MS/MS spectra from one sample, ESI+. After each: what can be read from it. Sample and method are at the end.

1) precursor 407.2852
145.104=499, 159.119=476 = C12H15+, 199.153=417, 211.151=407 = C16H19+ loss of C8H20O5, 305.231=401, 323.240=376 = C23H31O+ loss of CH8O4, 335.243=495 = C24H31O+ loss of H8O4, 351.236=798, 353.252=999 = C24H33O2+ loss of 3 H2O, 371.261=741 = C24H35O3+ loss of 2 H2O
Best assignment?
Likely formula C24H38O5 ([M+H]+, ion C24H39O5+). (p = 0.89). RT = 5.1 min.
Possible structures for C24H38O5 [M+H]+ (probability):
  3beta,7alpha,12alpha-Trihydroxychol-5-en-24-oic Acid, CC(CCC(=O)O)C1CCC2C3C(O)C=C4CC(O)CCC4(C)C3CC(O)C12C: 0.10
  other: 0.90

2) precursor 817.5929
159.120=45 = C12H15+, 337.258=104, 355.269=999 = C24H35O2+, 356.272=278, 357.274=35, 373.279=700 = C24H37O3+, 374.283=198, 391.290=34
Identity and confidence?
Ion formula C48H81O10+; adduct and structure open. A better scan would help confirm this. (p = 0.92). RT = 5.3 min.
Possible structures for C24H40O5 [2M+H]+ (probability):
  Muricholic acid, CC(CCC(=O)O)C1CCC2C3C(O)C(O)C4CC(O)CCC4(C)C3CCC12C: 0.30
  CC(CCC(=O)O)C1CCC2C3C(O)CC4CC(O)CCC4(C)C3C(O)CC12C: 0.06
  other: 0.64

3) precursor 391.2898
133.103=213 = C10H13+, 135.119=206 = C10H15+, 147.119=341 = C11H15+, 159.120=504 = C12H15+, 161.135=365 = C12H17+, 173.135=206 = C13H17+, 213.167=188 = C16H21+ loss of C8H18O4, 337.257=249 = C24H33O+ loss of 3 H2O, 355.268=999 = C24H35O2+ loss of 2 H2O, 356.271=210
Annotation?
Likely formula C24H38O4 ([M+H]+, ion C24H39O4+). A better scan would help confirm this. (p = 0.76). RT = 5.3 min.
Possible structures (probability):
  CC(CCC(=O)O)C1CCC2C3CC(=O)C4CC(O)CCC4(C)C3CCC12C as [M+H]+: 0.14
  3beta,7beta-Dihydroxychol-5-en-24-oic Acid, CC(CCC(=O)O)C1CCC2C3C(O)C=C4CC(O)CCC4(C)C3CCC12C as [M+H]+: 0.06
  Muricholic acid, CC(CCC(=O)O)C1CCC2C3C(O)C(O)C4CC(O)CCC4(C)C3CCC12C as [M+H-H2O]+: 0.04
  12alpha-hydroxy-3-oxo-5beta-cholan-24-oate, CC(CCC(=O)O)C1CCC2C3CCC4CC(=O)CCC4(C)C3CC(O)C12C as [M+H]+: 0.03
  other: 0.73

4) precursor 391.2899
133.104=241 = C10H13+, 135.119=260 = C10H15+, 145.104=207 = C11H13+, 147.119=323 = C11H15+, 159.120=633 = C12H15+, 161.135=337 = C12H17+, 173.135=227 = C13H17+, 337.258=280 = C24H33O+ loss of 3 H2O, 355.268=999 = C24H35O2+ loss of 2 H2O, 356.272=246
Which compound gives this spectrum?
Likely formula C24H38O4 ([M+H]+, ion C24H39O4+). A better scan would help confirm this. (p = 0.73). RT = 5.3 min.
Possible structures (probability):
  CC(CCC(=O)O)C1CCC2C3CC(=O)C4CC(O)CCC4(C)C3CCC12C as [M+H]+: 0.13
  3beta,7beta-Dihydroxychol-5-en-24-oic Acid, CC(CCC(=O)O)C1CCC2C3C(O)C=C4CC(O)CCC4(C)C3CCC12C as [M+H]+: 0.05
  Muricholic acid, CC(CCC(=O)O)C1CCC2C3C(O)C(O)C4CC(O)CCC4(C)C3CCC12C as [M+H-H2O]+: 0.03
  12alpha-hydroxy-3-oxo-5beta-cholan-24-oate, CC(CCC(=O)O)C1CCC2C3CCC4CC(=O)CCC4(C)C3CC(O)C12C as [M+H]+: 0.03
  other: 0.76

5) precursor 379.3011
147.083=506 = C10H11O+, 151.078=316 = C9H11O2+, 161.099=308 = C11H13O+, 163.078=479 = C10H11O2+, 175.078=347 = C11H11O2+, 175.115=281, 245.193=336 = C17H25O+ loss of C5H14N2O2, 273.189=439, 344.263=999 = C22H34NO2+ loss of H2O + NH3, 361.290=925 = C22H37N2O2+ loss of H2O
Identity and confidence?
Ion formula probably C22H39N2O3+. (p = 0.74). RT = 5.3 min

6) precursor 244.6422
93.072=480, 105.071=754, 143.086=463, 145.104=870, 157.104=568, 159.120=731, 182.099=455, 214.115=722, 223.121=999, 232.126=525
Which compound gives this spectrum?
No formula scored well. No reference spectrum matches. RT = 5.3 min

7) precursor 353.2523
143.088=976 = C11H11+, 145.104=998 = C11H13+, 157.104=757 = C12H13+ loss of C12H20O2, 183.120=659 = C14H15+ loss of C10H18O2, 185.135=671 = C14H17+ loss of C10H16O2, 225.167=688 = C17H21+ loss of C7H12O2, 235.151=999 = C18H19+ loss of C6H14O2, 245.158=857 = C16H21O2+ loss of C8H12, 297.190=781 = C20H25O2+ loss of C4H8, 353.252=727 = C24H33O2+ (precursor)
What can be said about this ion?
Ion formula C24H33O2+; adduct and structure open. A better scan would help confirm this. (p = 0.95). RT = 5.3 min

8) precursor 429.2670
147.119=33 = C11H15+, 159.119=51 = C12H15+, 335.242=61 = C24H31O+ loss of H7NaO4, 353.252=133, 354.256=50, 355.266=118, 371.261=44, 409.210=46, 427.221=167, 429.267=999 = C24H38NaO5+ (precursor)
What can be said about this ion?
Ion formula C24H38NaO5+; adduct and structure open. A better scan would help confirm this. (p = 0.96). RT = 5.3 min

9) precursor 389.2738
133.103=365 = C10H13+, 145.104=378 = C11H13+, 147.119=326 = C11H15+, 157.104=281 = C12H13+, 159.120=668 = C12H15+, 199.151=340 = C15H19+ loss of C9H18O4, 317.231=288 = C24H29+ loss of H8O4, 335.241=708 = C24H31O+ loss of 3 H2O, 353.253=999 = C24H33O2+ loss of 2 H2O, 355.268=726
What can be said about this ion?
[M+H-H2O]+ of C24H38O5; a weak lead is CC(CCC(=O)O)C1CCC2C3C(=O)C(O)C4CC(O)CCC4(C)C3CCC12C or something close to it. Likely class: Steroids and steroid derivatives. (p = 0.54). RT = 5.4 min.
Possible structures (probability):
  3,12-Diketocholanic acid, CC(CCC(=O)O)C1CCC2C3CCC4CC(=O)CCC4(C)C3CC(=O)C12C as [M+H]+: 0.27
  CC(CCC(=O)O)C1CCC2C3C(=O)C(O)C4CC(O)CCC4(C)C3CCC12C as [M+H-H2O]+: 0.06
  7-Ketodeoxycholic acid, CC(CCC(=O)O)C1CCC2C3C(=O)CC4CC(O)CCC4(C)C3CC(O)C12C as [M+H-H2O]+: 0.04
  3,7-Diketocholanic acid, CC(CCC(=O)O)C1CCC2C3C(=O)CC4CC(=O)CCC4(C)C3CCC12C as [M+H]+: 0.03
  CC(CCC(=O)O)C1CCC2C3C(=O)CC4CC(O)CCC4(C)C3C(O)CC12C as [M+H-H2O]+: 0.03
  other: 0.57

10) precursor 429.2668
133.105=33, 145.104=36 = C11H13+, 147.118=34 = C11H15+, 159.120=62 = C12H15+, 199.152=30 = C15H19+, 353.254=70 = C24H33O2+ loss of H5NaO3, 355.266=74, 409.210=36, 427.221=114, 429.267=999 = C24H38NaO5+ (precursor)
Best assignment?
Likely formula C24H38O5 ([M+Na]+, ion C24H38NaO5+). (p = 0.96). RT = 5.4 min.
Possible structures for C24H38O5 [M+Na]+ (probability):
  CC(CCC(=O)O)C1CCC2C3C(=O)C(O)C4CC(O)CCC4(C)C3CCC12C: 0.06
  CC(CCC(=O)O)C1CCC2C3C(=CC(O)C12C)C1(C)CCC(O)CC1CC3O: 0.05
  other: 0.89

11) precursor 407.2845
147.119=200 = C11H15+, 197.136=236 = C15H17+, 199.151=240 = C15H19+, 213.168=500 = C16H21+ loss of C8H18O5, 243.141=504, 307.247=494, 335.242=390 = C24H31O+ loss of H8O4, 353.252=999 = C24H33O2+ loss of 3 H2O, 354.256=228, 371.263=295 = C24H35O3+ loss of 2 H2O
Identity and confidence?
Likely formula C24H38O5 ([M+H]+, ion C24H39O5+). A better scan would help confirm this. (p = 0.70). RT = 5.4 min

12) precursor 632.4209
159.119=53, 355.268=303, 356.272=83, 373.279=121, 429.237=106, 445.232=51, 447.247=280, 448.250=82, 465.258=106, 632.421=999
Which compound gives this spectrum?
No formula scored well. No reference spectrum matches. RT = 5.4 min

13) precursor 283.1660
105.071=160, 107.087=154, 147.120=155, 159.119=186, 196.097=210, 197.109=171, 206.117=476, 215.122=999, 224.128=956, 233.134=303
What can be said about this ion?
By mass alone: 107.087 C8H11+. No formula scored well. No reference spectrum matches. RT = 5.5 min

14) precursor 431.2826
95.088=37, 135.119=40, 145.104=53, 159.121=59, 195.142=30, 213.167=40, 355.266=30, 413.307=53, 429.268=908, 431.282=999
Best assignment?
Ion formula C24H40NaO5+; adduct and structure open. RT = 5.5 min

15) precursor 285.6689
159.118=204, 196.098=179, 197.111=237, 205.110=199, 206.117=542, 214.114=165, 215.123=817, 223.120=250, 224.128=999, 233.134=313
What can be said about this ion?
No formula scored well. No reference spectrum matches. RT = 5.5 min

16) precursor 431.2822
159.119=29 = C12H15+, 213.168=28 = C16H21+, 355.267=296, 356.270=127, 357.273=31, 393.214=42, 411.225=109, 412.229=33, 429.239=128, 431.282=999 = C24H40NaO5+ (precursor)
Which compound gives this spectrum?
Likely formula C24H40O5 ([M+Na]+, ion C24H40NaO5+). Likely class: Steroids and steroid derivatives. A better scan would help confirm this. (p = 0.90). RT = 5.6 min.
Possible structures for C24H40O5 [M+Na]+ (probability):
  avicholic acid, CC(CCC(=O)O)C1C(O)CC2C3C(O)CC4CC(O)CCC4(C)C3CCC21C: 0.04
  CC(CCC(=O)O)C1CCC2C3C(O)CC4CC(O)CCC4(C)C3C(O)CC12C: 0.03
  Haemulcholate, CC(C(O)CC(=O)O)C1CCC2C3C(O)CC4CC(O)CCC4(C)C3CCC12C: 0.03
  1,3,12-Trihydroxycholan-24-oic acid, CC(CCC(=O)O)C1CCC2C3CCC4CC(O)CC(O)C4(C)C3CC(O)C12C: 0.03
  other: 0.87

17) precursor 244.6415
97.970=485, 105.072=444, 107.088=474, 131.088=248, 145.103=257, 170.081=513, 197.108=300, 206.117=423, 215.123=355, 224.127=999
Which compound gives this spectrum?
No formula scored well. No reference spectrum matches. RT = 5.6 min

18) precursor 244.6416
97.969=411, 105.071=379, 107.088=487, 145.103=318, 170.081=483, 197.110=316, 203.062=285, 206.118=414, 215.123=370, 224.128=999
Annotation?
No formula scored well. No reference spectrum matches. RT = 5.7 min

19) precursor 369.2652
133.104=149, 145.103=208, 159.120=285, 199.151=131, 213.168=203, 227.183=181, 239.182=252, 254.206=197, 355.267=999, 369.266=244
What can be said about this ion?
No formula scored well. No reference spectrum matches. RT = 5.8 min

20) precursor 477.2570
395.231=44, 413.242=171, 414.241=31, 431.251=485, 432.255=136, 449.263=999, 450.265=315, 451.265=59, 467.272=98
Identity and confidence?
Neutral losses: CO to 449.263, CH2O2 to 431.251, CH2O2 + H2O to 413.242. No formula scored well. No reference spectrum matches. RT = 5.8 min

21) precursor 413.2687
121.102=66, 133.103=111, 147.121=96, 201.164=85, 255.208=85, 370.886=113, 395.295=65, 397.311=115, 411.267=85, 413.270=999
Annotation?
Ion formula C24H38NaO4+; adduct and structure open. A better scan would help confirm this. RT = 5.9 min

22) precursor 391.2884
133.103=337 = C10H13+, 145.103=255 = C11H13+, 147.118=365 = C11H15+, 159.119=717 = C12H15+, 161.135=294 = C12H17+, 199.151=258 = C15H19+ loss of C9H20O4, 215.182=250 = C16H23+ loss of C8H16O4, 337.258=310 = C24H33O+ loss of 3 H2O, 355.266=999 = C24H35O2+ loss of 2 H2O, 373.277=262 = C24H37O3+ loss of H2O
What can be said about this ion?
Likely formula C24H38O4 ([M+H]+, ion C24H39O4+). A better scan would help confirm this. (p = 0.87). RT = 5.9 min.
Possible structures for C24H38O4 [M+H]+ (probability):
  Apocholic acid, CC(CCC(=O)O)C1CCC2=C3CCC4CC(O)CCC4(C)C3CC(O)C21C: 0.30
  CC(CCC(=O)O)C1CCC2C3CCC4CCCCC4(C)C3C(=O)C(O)C12C: 0.07
  3beta-Hydroxy-11-oxo-5beta-cholan-24-oic Acid, CC(CCC(=O)O)C1CCC2C3CCC4CC(O)CCC4(C)C3C(=O)CC12C: 0.05
  3a,7k-chenodeoxy-cholic-acid, CC(CCC(=O)O)C1CCC2C3C(=O)CC4CC(O)CCC4(C)C3CCC12C: 0.04
  other: 0.54

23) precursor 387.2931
119.087=435 = C9H11+, 121.103=356 = C9H13+, 133.103=362 = C10H13+, 135.119=509 = C10H15+, 145.103=401 = C11H13+, 147.118=538 = C11H15+, 159.119=999 = C12H15+, 161.135=711 = C12H17+, 177.130=344 = C12H17O+, 369.283=719 = C25H37O2+ loss of H2O
Which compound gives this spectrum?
Ion formula C25H39O3+; adduct and structure open. Likely class: Steroids and steroid derivatives. A better scan would help confirm this. (p = 0.94). RT = 6.0 min

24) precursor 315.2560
81.073=800, 93.071=393 = C7H9+, 95.087=998 = C7H11+, 107.087=291 = C8H11+, 109.104=999 = C8H13+, 119.086=368 = C9H11+ loss of C9H24O4, 121.104=372, 135.118=377 = C10H15+ loss of C8H20O4, 161.136=347, 261.225=312 = C18H29O+ loss of 3 H2O
Annotation?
Likely formula C18H34O4 ([M+H]+, ion C18H35O4+). (p = 0.88). RT = 6.0 min.
Possible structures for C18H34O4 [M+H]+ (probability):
  18-hydroxy-(9,10)-epoxy-octadecanoate, O=C(O)CCCCCCCC1OC1CCCCCCCCO: 0.11
  other: 0.89

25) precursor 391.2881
119.088=215 = C9H11+, 147.119=383 = C11H15+, 159.119=381 = C12H15+, 161.133=230 = C12H17+, 173.135=220 = C13H17+, 187.151=194 = C14H19+, 199.151=321 = C15H19+ loss of C9H20O4, 337.255=617 = C24H33O+ loss of 3 H2O, 355.267=999 = C24H35O2+ loss of 2 H2O, 356.267=250
Best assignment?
Ion formula C24H39O4+; adduct and structure open. A better scan would help confirm this. (p = 0.98). RT = 6.0 min

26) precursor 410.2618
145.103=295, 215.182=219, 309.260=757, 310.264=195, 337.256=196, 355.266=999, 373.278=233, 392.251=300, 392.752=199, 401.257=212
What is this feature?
Neutral losses: H2O to 392.251. No formula scored well. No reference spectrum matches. RT = 6.1 min

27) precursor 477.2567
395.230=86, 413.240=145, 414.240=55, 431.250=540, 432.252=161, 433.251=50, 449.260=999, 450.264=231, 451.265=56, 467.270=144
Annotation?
Neutral losses: CO to 449.260, CH2O2 to 431.250, CH2O2 + H2O to 413.240. Candidate ion formulas, none certain: C29H37N2O2S+, score 0.09; C25H37N2O7+, score 0.09. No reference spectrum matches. RT = 6.4 min

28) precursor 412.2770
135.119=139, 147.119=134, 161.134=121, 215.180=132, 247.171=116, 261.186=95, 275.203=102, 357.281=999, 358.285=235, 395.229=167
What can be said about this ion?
By mass alone: 135.119 C10H15+. No formula scored well. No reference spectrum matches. RT = 6.4 min

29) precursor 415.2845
135.118=99 = C10H15+, 149.134=102 = C11H17+, 161.135=131 = C12H17+, 357.282=420, 358.285=207, 395.228=117, 397.310=116, 413.239=393, 413.266=313, 415.284=999 = C24H40NaO4+ (precursor)
Identity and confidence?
Likely ChenoDeoxyCholic acid, CC(CCC(=O)O)C1CCC2C3C(O)CC4CC(O)CCC4(C)C3CCC12C or a close isomer (C24H40O4, [M+Na]+). Likely class: Steroids and steroid derivatives. (p = 0.88). RT = 6.5 min.
Possible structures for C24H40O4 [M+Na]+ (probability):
  Deoxycholic acid, CC(CCC(=O)O)C1CCC2C3CCC4CC(O)CCC4(C)C3CC(O)C12C: 0.30
  ChenoDeoxyCholic acid, CC(CCC(=O)O)C1CCC2C3C(O)CC4CC(O)CCC4(C)C3CCC12C: 0.06
  CC(CCC(=O)O)C1CCC2C3CCC4CC(O)CCC4(C)C3C(O)CC12C: 0.05
  Hyodeoxycholic acid, CC(CCC(=O)O)C1CCC2C3CC(O)C4CC(O)CCC4(C)C3CCC12C: 0.03
  other: 0.56

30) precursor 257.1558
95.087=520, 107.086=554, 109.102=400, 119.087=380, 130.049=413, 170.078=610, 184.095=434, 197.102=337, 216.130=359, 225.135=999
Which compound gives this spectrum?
By mass alone: 95.087 C7H11+. Candidate ion formulas, none certain: C14H25O2S+, score 0.25. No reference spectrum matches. RT = 6.5 min

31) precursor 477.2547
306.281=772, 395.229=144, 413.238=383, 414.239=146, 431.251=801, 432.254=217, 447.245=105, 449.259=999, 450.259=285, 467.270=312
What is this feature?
Neutral losses: CO to 449.259, CH2O to 447.245, CH2O2 to 431.251, CH2O2 + H2O to 413.238. Candidate ion formulas, none certain: C24H37N4O4S+, score 0.12. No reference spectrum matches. RT = 6.5 min

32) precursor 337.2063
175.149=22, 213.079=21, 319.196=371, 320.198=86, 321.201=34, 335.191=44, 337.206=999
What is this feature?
Neutral losses: H2O to 319.196. Candidate ion formulas, none certain: C20H25N4O+, score 0.18. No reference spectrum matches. RT = 7.1 min

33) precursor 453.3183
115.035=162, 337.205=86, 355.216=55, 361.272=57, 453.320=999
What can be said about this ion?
Likely formula C24H46O6 ([M+Na]+, ion C24H46NaO6+). RT = 7.2 min

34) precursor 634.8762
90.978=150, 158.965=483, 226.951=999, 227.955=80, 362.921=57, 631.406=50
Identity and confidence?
Likely inorganic or metal-containing ion. (p = 0.80). RT = 11.5 min

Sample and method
Source: Mus musculus
Instrument: maXis
Preparation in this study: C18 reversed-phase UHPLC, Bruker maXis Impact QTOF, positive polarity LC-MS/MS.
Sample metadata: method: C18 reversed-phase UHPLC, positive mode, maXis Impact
Project: SEED - Role of type I and type II natural killer T (NKT) cells in NASH (Non-alcoholic steatohepatitis)
